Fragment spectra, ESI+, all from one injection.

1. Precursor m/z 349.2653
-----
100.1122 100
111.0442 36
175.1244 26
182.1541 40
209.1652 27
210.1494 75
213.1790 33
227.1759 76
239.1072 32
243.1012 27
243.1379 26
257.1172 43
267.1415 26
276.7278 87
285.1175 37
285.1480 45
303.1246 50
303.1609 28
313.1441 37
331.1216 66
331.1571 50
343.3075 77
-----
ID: Small ions: 111.0442 C6H7O2+, 100.1122 C6H14N+. No formula scored well. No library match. RT = 4.8 min

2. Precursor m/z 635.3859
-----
87.0443 20 [C4H7O2+]
89.0599 100 [C4H9O2+]
91.8655 7
133.0859 62 [C6H13O3+]
142.1521 5
177.1125 12 [C8H17O4+]
321.3042 6
327.2368 6
617.2431 7
-----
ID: Likely HO-PEG14-OH, OCCOCCOCCOCCOCCOCCOCCOCCOCCOCCOCCOCCOCCOCCO (C28H58O15, [M+H]+). Class: Organooxygen compounds. RT = 4.8 min.
Possible structures for C28H58O15 [M+H]+ (probability): 82% HO-PEG14-OH, OCCOCCOCCOCCOCCOCCOCCOCCOCCOCCOCCOCCOCCOCCO | 18% something else

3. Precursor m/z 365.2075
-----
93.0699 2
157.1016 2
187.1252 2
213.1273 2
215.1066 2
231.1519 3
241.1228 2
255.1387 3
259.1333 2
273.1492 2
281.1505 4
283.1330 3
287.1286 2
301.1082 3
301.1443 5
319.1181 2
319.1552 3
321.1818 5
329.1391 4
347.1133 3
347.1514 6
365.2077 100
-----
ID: Small ions: 157.1016 C12H13+, 93.0699 C7H9+. No formula scored well. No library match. RT = 4.8 min

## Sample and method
Source given for the study: environmental samples
Acquired on: Q Exactive
Study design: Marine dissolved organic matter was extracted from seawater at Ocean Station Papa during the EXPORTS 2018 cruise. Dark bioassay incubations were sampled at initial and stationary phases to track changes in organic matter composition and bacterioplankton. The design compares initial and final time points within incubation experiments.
Sample metadata: extract: PPL solid-phase extraction, methanol eluate; time: initial; material: seawater dissolved organic matter extract; setting: dark incubation experiment
Project: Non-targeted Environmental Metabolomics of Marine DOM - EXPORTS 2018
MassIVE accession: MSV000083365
